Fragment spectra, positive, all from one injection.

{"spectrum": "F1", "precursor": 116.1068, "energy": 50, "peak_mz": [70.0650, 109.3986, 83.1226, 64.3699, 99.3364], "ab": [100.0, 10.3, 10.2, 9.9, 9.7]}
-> Ion formula C6H14NO+; adduct and structure open. This scan alone may not settle the call. The spectrum may be mixed. It comes off at 5 s.
Peak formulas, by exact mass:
  m/z 70.0650 C4H8N+ (loss of C2H6O)

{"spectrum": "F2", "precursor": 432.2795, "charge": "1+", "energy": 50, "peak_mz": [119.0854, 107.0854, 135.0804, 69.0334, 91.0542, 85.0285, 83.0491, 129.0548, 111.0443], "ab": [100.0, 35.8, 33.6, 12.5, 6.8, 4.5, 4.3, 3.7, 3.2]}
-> Ion formula probably C18H42NO10+. This scan alone may not settle the call. The spectrum may be mixed. It comes off at 45 s.
Peak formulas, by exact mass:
  m/z 69.0334 C4H5O+
  m/z 83.0491 C5H7O+
  m/z 85.0285 C4H5O2+
  m/z 91.0542 C7H7+
  m/z 107.0854 C8H11+
  m/z 119.0854 C9H11+
  m/z 135.0804 C9H11O+

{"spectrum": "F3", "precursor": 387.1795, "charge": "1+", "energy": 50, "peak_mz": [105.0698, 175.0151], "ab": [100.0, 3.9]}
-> Tentatively Cc1ccc(C2OC3COC(c4ccc(C)cc4)OC3C(C(O)CO)O2)cc1 (C22H26O6, [M+H]+). It comes off at 49 s.
Possible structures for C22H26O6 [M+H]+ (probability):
  Cc1ccc(C2OC3COC(c4ccc(C)cc4)OC3C(C(O)CO)O2)cc1, p=0.58
  other, p=0.42
Peak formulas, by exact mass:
  m/z 105.0698 C8H9+

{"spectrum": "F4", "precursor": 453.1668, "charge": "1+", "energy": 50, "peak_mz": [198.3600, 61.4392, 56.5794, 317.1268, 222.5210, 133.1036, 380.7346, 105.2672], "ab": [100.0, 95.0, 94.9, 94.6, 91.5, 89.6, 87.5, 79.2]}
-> Ion formula probably C24H30KO6+. Another ion of the same compound would help confirm this. Some main peaks are unassigned, so the spectrum may be mixed. It comes off at 56 s.

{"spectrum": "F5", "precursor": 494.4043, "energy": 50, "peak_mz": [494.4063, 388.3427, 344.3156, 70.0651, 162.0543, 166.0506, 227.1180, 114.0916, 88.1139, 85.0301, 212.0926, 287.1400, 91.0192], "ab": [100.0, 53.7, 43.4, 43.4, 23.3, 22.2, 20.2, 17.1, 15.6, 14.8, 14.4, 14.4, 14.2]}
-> Ion formula probably C26H56NO7+. Another ion of the same compound would help confirm this. It comes off at 56 s.
Peak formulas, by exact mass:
  m/z 70.0651 C4H8N+
  m/z 114.0916 C6H12NO+
  m/z 344.3156 C20H42NO3+
  m/z 388.3427 C22H46NO4+
  m/z 494.4063 C26H56NO7+ precursor

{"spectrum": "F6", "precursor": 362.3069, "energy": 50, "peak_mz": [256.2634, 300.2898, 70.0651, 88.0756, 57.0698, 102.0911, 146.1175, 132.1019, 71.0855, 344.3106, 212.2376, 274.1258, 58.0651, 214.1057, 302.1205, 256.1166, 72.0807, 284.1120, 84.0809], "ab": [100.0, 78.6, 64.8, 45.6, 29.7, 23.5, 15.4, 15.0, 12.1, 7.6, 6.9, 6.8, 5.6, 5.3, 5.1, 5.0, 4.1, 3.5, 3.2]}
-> Ion formula probably C23H40NO2+. The spectrum may be mixed. It comes off at 58 s.
Peak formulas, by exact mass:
  m/z 57.0698 C4H9+
  m/z 58.0651 C3H8N+
  m/z 70.0651 C4H8N+
  m/z 71.0855 C5H11+
  m/z 72.0807 C4H10N+
  m/z 88.0756 C4H10NO+
  m/z 102.0911 C5H12NO+
  m/z 132.1019 C6H14NO2+
  m/z 146.1175 C7H16NO2+
  m/z 212.2376 C14H30N+
  m/z 256.2634 C16H34NO+

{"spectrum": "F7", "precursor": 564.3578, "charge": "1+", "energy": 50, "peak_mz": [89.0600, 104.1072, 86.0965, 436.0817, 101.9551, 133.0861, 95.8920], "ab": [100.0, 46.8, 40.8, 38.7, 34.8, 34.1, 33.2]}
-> Ion formula probably C24H54NO13+. Likely class: Organooxygen compounds. This scan alone may not settle the call. It comes off at 58 s.
Peak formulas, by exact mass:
  m/z 89.0600 C4H9O2+
  m/z 133.0861 C6H13O3+

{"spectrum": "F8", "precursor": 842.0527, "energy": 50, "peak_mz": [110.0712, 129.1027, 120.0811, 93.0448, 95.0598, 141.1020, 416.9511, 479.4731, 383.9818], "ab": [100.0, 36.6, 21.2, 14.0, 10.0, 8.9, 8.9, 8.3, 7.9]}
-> Small ions: 141.1020 C7H13N2O+, 120.0811 C8H10N+, 110.0712 C5H8N3+, 93.0448 C5H5N2+. Often a marker: 120.0811 (phenylalanine immonium), 110.0712 (histidine immonium); isomers are possible. The spectrum may be mixed. It comes off at 61 s.

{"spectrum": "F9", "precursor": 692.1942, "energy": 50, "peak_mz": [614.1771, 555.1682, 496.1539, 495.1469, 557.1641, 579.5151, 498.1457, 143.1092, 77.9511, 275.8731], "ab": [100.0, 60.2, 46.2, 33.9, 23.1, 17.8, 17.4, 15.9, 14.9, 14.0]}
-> Formula candidates: C28H39NO17P+ 0.51; C29H39ClNO16+ 0.13; C30H39KNO15+ 0.08. Under C28H39NO17P+: fragment formulas: 557.1641 C21H34O15P+, 495.1469 C16H32O15P+. It comes off at 90 s.

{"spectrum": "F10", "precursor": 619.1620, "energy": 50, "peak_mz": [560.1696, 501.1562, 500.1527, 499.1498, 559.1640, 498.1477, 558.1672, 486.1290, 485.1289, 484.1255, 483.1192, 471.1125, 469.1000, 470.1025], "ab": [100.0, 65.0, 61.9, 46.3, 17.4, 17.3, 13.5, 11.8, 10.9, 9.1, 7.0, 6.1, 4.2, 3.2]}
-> Formula candidates: C35H28N2O7P+ 0.11. The spectrum may be mixed. It comes off at 91 s.

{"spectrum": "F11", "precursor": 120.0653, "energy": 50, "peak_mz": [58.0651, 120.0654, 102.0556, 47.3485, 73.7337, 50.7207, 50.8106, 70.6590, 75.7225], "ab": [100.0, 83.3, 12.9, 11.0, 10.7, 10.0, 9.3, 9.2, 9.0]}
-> Likely formula C4H9NO3 ([M+H]+, ion C4H10NO3+). Likely class: Carboxylic acids and derivatives. It comes off at 134 s.
Peak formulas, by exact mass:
  m/z 58.0651 C3H8N+ (loss of CH2O3)
  m/z 102.0556 C4H8NO2+ (loss of H2O)
  m/z 120.0654 C4H10NO3+ precursor

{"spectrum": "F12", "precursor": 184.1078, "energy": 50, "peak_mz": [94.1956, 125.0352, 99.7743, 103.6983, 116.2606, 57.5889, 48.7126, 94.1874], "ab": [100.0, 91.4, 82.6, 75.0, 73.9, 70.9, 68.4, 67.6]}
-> Ion formula C8H14N3O2+; adduct and structure open. This scan alone may not settle the call. Some main peaks are unassigned, so the spectrum may be mixed. It comes off at 224 s.

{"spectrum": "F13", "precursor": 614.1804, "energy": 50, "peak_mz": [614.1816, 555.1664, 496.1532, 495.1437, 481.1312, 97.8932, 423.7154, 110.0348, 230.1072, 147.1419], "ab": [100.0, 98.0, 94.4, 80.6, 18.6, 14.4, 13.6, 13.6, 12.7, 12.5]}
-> Small ions: 110.0348 C4H4N3O+. Formula candidates: C24H27F3N7O9+ 0.20. It comes off at 236 s.

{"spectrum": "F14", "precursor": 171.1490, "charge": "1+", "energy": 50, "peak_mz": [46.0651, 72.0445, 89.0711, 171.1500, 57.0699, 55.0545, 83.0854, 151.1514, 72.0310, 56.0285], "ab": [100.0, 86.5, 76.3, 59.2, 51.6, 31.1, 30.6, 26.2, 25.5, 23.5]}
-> Likely 3-Cyclohexyl-1,1-dimethylurea, CN(C)C(=O)NC1CCCCC1 (C9H18N2O, [M+H]+). Likely class: Organic carbonic acids and derivatives. It comes off at 252 s.
Possible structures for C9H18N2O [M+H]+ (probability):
  3-Cyclohexyl-1,1-dimethylurea, CN(C)C(=O)NC1CCCCC1, p=0.89
  other, p=0.11
Peak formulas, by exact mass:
  m/z 46.0651 C2H8N+
  m/z 55.0545 C4H7+
  m/z 57.0699 C4H9+
  m/z 72.0445 C3H6NO+ (loss of C6H13N)
  m/z 83.0854 C6H11+ (loss of C3H8N2O)
  m/z 89.0711 C3H9N2O+ (loss of C6H10)
  m/z 171.1500 C9H19N2O+ precursor

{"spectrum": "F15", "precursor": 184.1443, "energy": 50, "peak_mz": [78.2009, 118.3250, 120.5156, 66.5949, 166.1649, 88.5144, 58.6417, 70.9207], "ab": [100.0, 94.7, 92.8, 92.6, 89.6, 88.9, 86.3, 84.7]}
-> Ion formula probably C9H18N3O+. Another ion of the same compound would help confirm this. Some main peaks are unassigned, so the spectrum may be mixed. It comes off at 309 s.

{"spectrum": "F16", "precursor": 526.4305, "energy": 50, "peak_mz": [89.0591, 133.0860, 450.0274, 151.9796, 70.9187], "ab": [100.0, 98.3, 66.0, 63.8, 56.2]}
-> Ion formula probably C27H60NO8+. It comes off at 354 s.
Possible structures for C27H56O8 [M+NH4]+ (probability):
  CCCCCCCCCCCCCOCCOCCOCCOCCOCCOCCOCCO, p=0.13
  other, p=0.87

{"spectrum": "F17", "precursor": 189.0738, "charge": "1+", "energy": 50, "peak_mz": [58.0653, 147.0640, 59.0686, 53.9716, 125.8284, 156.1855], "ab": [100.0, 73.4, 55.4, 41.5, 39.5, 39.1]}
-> Ion formula C11H10NO2+; adduct and structure open. What was isolated is the M+1 isotope of that ion. The spectrum may be mixed. It comes off at 358 s.

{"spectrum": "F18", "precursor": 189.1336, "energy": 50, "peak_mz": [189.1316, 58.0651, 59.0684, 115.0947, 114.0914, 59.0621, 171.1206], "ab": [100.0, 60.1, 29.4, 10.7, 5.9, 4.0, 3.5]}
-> Small ions: 114.0914 C6H12NO+, 58.0651 C3H8N+. It comes off at 371 s.

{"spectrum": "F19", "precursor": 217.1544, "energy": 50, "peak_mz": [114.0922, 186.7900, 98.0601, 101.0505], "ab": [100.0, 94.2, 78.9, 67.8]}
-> Ion formula probably C10H21N2O3+. This scan alone may not settle the call. It comes off at 407 s.
Peak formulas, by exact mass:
  m/z 98.0601 C5H8NO+
  m/z 114.0922 C6H12NO+

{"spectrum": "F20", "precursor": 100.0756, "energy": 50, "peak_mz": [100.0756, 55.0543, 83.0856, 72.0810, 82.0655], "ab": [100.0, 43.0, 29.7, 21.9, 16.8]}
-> Likely formula C5H9NO ([M+H]+, ion C5H10NO+). The spectrum may be mixed. It comes off at 420 s.
Possible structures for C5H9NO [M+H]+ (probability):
  1-Formylpyrrolidine, O=CN1CCCC1, p=0.13
  other, p=0.87
Peak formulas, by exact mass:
  m/z 55.0543 C4H7+ (loss of CH3NO)
  m/z 72.0810 C4H10N+ (loss of CO)
  m/z 82.0655 C5H8N+ (loss of H2O)
  m/z 100.0756 C5H10NO+ precursor

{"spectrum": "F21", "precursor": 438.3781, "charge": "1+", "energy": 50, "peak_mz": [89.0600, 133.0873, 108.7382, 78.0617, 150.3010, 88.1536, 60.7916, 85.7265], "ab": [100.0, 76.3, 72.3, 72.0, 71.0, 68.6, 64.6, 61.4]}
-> Ion formula probably C23H52NO6+. Some main peaks are unassigned, so the spectrum may be mixed. It comes off at 443 s.

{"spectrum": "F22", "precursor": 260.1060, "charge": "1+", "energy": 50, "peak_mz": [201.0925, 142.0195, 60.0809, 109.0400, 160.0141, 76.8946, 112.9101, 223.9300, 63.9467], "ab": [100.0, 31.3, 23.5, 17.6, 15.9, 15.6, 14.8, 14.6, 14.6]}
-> Formula candidates: C10H18N3O3S+ 0.77. The first would be C10H17N3O3S as [M+H]+. Under C10H18N3O3S+: fragment formulas: 109.0400 C5H5N2O+, 60.0809 C3H10N+. It comes off at 489 s.

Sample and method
Species: Homo sapiens (uninfected)
Mass spectrometer: Thermo Orbitrap Exploris 240
Health: uninfected
Material: red blood cells
Treatment: vehicle (DMSO)
Time: 8 h
Sample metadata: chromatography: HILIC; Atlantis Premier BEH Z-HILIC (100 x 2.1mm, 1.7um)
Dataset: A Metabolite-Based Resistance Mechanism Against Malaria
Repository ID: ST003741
